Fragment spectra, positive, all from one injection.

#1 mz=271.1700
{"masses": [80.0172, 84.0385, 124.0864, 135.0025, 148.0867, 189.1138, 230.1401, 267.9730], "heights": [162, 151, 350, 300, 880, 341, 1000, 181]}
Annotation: Unknown. Observed at 848 s.

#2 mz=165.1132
{"masses": [59.0608, 66.0340, 83.0604, 102.9560, 107.0602, 108.0635, 115.9639, 116.9718, 123.0911, 124.0867, 125.0709, 125.0820, 133.9743, 142.9665, 148.0866, 149.0704, 149.0820, 149.0904, 165.1134], "heights": [30, 51, 170, 22, 860, 35, 441, 138, 30, 410, 37, 140, 102, 62, 1000, 20, 30, 36, 554], "annotation": ["", "C4H4N+ (C4H9N3 lost)", "C4H7N2+ (C4H6N2 lost)", "", "C6H7N2+ (C2H6N2 lost)", "", "", "", "", "C6H10N3+ (C2H3N lost)", "", "C5H9N4+ (C3H4 lost)", "", "", "C8H10N3+ (NH3 lost)", "", "", "", "precursor"]}
Annotation: Tentative composition C8H13N4+. Observed at 851 s.

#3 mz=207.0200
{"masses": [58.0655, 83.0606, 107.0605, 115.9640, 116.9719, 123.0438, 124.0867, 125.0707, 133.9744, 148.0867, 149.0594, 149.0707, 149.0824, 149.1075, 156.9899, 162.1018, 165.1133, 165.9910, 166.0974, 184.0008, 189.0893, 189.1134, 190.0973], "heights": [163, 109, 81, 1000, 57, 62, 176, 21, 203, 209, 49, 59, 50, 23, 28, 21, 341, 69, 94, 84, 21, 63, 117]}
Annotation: Unassigned. Observed at 849 s.

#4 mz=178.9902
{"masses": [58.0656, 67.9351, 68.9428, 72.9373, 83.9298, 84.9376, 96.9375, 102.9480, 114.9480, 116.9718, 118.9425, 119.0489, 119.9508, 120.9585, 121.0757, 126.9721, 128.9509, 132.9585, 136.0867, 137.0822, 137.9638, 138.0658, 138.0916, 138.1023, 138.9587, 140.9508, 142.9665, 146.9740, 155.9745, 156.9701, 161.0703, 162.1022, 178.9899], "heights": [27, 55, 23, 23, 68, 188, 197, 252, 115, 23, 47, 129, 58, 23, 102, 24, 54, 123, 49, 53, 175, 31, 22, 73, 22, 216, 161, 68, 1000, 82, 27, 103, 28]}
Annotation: Reads as inorganic or metal-containing ion. Observed at 853 s.

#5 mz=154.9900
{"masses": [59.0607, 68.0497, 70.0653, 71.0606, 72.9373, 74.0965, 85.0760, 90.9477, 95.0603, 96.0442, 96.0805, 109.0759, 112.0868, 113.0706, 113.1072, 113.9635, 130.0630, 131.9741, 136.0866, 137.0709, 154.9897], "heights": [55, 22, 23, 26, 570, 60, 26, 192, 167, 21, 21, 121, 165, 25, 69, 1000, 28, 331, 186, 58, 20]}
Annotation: Reads as inorganic or metal-containing ion. Observed at 851 s.

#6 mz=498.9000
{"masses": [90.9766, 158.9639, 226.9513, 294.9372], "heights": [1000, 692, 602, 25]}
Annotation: Reads as salt cluster ion (C7H3O10F6Na6+). Observed at 847 s.

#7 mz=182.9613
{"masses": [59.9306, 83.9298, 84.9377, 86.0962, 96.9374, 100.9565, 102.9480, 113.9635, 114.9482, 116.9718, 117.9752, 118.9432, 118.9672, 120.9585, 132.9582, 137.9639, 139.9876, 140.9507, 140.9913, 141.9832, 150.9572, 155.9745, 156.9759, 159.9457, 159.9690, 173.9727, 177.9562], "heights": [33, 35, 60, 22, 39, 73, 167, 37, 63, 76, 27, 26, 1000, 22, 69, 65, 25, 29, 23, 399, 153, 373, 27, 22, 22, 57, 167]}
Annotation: Reads as inorganic or metal-containing ion. Observed at 854 s.

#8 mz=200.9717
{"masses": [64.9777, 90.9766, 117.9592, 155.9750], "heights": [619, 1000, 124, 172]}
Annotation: Reads as inorganic or metal-containing ion. Observed at 852 s.

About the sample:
Instrument: Q Exactive
Run type: blank
Project: ABX 3D Mouse Plates 22-28
Keywords: 3DMouse
